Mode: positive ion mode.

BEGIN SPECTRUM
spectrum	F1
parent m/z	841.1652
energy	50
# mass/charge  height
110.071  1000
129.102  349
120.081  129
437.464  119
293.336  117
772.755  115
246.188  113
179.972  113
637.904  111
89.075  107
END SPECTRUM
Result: Low-mass fragments fit 129.102 C6H13N2O+, 110.071 C5H8N3+. The spectrum may be mixed. RT = 714 s

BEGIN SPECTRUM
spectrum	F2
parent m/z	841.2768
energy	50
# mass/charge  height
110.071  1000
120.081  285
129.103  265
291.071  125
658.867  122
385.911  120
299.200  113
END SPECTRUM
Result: Low-mass fragments fit 120.081 C8H10N+, 110.071 C5H8N3+. The spectrum may be mixed. RT = 715 s

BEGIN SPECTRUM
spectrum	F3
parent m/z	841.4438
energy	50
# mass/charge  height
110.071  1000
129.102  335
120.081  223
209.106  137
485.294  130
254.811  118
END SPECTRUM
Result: Low-mass fragments fit 129.102 C6H13N2O+, 120.081 C8H10N+, 110.071 C5H8N3+. The spectrum may be mixed. RT = 716 s

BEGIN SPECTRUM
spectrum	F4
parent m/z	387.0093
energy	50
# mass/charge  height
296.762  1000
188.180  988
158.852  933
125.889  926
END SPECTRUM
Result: Ion formula C10H13KN4O8P+; adduct and structure open. This ion alone may not settle the call. Much of the strong signal is not assigned to this ion. RT = 717 s

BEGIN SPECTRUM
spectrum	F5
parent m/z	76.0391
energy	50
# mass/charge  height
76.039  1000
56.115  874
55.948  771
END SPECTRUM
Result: Ion formula probably C2H6NO2+. A better scan would help confirm this. Much of the strong signal is not assigned to this ion. RT = 716 s

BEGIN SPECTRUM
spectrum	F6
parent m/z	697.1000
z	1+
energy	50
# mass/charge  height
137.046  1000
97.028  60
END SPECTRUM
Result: Ion formula C20H27N8O16P2+; adduct and structure open. A better scan would help confirm this. RT = 714 s.
Peak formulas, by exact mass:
m/z 97.028 C5H5O2+
m/z 137.046 C5H5N4O+
Ranked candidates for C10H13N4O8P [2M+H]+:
0.30 Inosine-5'-monophosphate, O=c1nc[nH]c2c1ncn2C1OC(COP(=O)(O)O)C(O)C1O
0.70 other

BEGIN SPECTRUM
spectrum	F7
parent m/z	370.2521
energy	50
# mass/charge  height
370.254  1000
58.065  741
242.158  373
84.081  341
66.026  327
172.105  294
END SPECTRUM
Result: Ion formula probably C18H33N4O4+. The selected precursor is its M+1 isotope peak. RT = 714 s

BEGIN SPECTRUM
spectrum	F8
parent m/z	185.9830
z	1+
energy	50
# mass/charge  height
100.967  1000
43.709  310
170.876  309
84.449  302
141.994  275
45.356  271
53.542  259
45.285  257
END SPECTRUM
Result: Reads as inorganic or metal-containing ion. A better scan would help confirm this. RT = 716 s

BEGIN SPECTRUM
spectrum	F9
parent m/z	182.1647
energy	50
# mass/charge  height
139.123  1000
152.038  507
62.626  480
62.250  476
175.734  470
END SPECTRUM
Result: Ion formula C10H20N3+; adduct and structure open. A better scan would help confirm this. Much of the strong signal is not assigned to this ion. RT = 714 s

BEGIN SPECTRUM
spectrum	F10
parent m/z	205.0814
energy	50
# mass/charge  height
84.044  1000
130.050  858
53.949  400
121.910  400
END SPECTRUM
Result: [M+H]+ of C7H12N2O5; best candidate, uncertain: Glutamylglycine, NC(CCC(=O)NCC(=O)O)C(=O)O. Class: Carboxylic acids and derivatives. RT = 716 s.
Peak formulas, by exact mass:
m/z 84.044 C4H6NO+
m/z 130.050 C5H8NO3+
Ranked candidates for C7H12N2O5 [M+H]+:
0.50 Glutamylglycine, NC(CCC(=O)NCC(=O)O)C(=O)O
0.33 glycyl-glutamate, NCC(=O)NC(CCC(=O)O)C(=O)O
0.17 other

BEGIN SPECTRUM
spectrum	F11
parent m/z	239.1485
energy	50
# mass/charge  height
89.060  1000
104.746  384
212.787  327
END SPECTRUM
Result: Ion formula C10H23O6+; adduct and structure open. A better scan would help confirm this. RT = 717 s.
Peak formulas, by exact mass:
m/z 89.060 C4H9O2+
Ranked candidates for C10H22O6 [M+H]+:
0.41 pentaethylene glycol, OCCOCCOCCOCCOCCO
0.59 other

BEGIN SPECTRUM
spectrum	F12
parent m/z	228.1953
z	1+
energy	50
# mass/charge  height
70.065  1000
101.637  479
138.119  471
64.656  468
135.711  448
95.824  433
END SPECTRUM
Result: Ion formula C13H26NO2+; adduct and structure open. A better scan would help confirm this. Much of the strong signal is not assigned to this ion. RT = 717 s

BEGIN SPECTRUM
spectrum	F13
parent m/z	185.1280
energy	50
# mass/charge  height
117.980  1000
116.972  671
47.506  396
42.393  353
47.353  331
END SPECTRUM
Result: Reads as multiply charged ion. This ion alone may not settle the call. The spectrum may be mixed. RT = 716 s

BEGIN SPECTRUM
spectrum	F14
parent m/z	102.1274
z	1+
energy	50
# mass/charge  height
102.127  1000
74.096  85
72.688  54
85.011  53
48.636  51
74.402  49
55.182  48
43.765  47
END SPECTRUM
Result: Ion formula C6H16N+; adduct and structure open. A better scan would help confirm this. RT = 716 s

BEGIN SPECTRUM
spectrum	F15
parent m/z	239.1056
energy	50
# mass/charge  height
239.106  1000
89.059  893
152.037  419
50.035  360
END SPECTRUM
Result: Ion formula probably C8H19N2O4S+. The spectrum may be mixed. RT = 714 s.
Peak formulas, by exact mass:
m/z 89.059 C4H9O2+
m/z 152.037 C4H10NO3S+
m/z 239.106 C8H19N2O4S+ (precursor)
Ranked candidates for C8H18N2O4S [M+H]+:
0.30 4-(2-Hydroxyethyl)-1-piperazineethanesulfonic acid, O=S(=O)(O)CCN1CCN(CCO)CC1
0.70 other

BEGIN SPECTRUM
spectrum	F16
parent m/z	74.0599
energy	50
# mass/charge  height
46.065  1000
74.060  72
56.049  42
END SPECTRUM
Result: [M+H]+ of C3H7NO; best candidate, uncertain: Dimethylformamide, CN(C)C=O. The spectrum may be mixed. RT = 715 s.
Peak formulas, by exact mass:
m/z 46.065 C2H8N+
m/z 56.049 C3H6N+
m/z 74.060 C3H8NO+ (precursor)
Ranked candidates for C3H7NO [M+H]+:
0.53 Dimethylformamide, CN(C)C=O
0.13 N-Methylacetamide, CNC(C)=O
0.04 Aminoacetone, CC(=O)CN
0.03 Propanamide, CCC(N)=O
0.27 other

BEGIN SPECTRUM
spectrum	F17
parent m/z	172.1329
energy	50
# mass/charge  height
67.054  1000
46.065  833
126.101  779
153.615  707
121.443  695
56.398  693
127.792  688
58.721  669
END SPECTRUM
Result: Ion formula C9H18NO2+; adduct and structure open. Much of the strong signal is not assigned to this ion. RT = 715 s

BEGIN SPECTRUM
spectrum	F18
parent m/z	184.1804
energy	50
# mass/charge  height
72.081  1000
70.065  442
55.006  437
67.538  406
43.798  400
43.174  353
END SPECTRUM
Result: C10H22N3+; most likely C10H21N3 as [M+H]+. No structure assigned. Much of the strong signal is not assigned to this ion. RT = 714 s

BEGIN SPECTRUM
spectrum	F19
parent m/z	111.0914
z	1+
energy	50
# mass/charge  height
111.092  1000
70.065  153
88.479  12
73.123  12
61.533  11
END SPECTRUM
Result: Ion formula C6H11N2+; adduct and structure open. A better scan would help confirm this. RT = 713 s.
Peak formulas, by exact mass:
m/z 70.065 C4H8N+
m/z 111.092 C6H11N2+ (precursor)

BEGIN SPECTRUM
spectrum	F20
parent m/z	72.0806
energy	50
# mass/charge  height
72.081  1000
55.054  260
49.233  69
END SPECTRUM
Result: Ion formula C4H10N+; adduct and structure open. A better scan would help confirm this. RT = 717 s.
Peak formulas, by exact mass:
m/z 55.054 C4H7+
m/z 72.081 C4H10N+ (precursor)

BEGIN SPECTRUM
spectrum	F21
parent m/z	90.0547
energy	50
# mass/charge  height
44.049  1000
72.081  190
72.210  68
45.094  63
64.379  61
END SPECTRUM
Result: [M+H]+ of C3H7NO2; best candidate, uncertain: Alanine, CC(N)C(=O)O. Class: Carboxylic acids and derivatives. RT = 716 s.
Peak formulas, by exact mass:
m/z 44.049 C2H6N+
Ranked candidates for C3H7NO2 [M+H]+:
0.51 Alanine, CC(N)C(=O)O
0.13 Sarcosine, CNCC(=O)O
0.36 other

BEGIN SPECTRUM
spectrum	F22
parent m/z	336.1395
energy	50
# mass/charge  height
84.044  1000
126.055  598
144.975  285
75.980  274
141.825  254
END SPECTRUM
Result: [M+H]+ of C12H21N3O8; best candidate, uncertain: Aspartylglycosamine, CC(=O)NC1C(NC(=O)CC(N)C(=O)O)OC(CO)C(O)C1O. RT = 716 s.
Peak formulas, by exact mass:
m/z 84.044 C4H6NO+
m/z 126.055 C6H8NO2+
Ranked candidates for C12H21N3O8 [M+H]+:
0.65 Aspartylglycosamine, CC(=O)NC1C(NC(=O)CC(N)C(=O)O)OC(CO)C(O)C1O
0.04 CC(=O)NC1C(NC(CC(N)=O)C(=O)O)OC(CO)C(O)C1O
0.03 CC(=O)NC1C(OC(=O)C(N)CC(N)=O)OC(CO)C(O)C1O
0.28 other

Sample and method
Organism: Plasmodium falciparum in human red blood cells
Instrument: Thermo Orbitrap Exploris 240
Sample: treatment: vehicle (DMSO); strain: PfD7-GFP; time: 12 h; health: infected; material: red blood cells; chromatography: HILIC; Atlantis Premier BEH Z-HILIC (100 x 2.1mm, 1.7um)
Project: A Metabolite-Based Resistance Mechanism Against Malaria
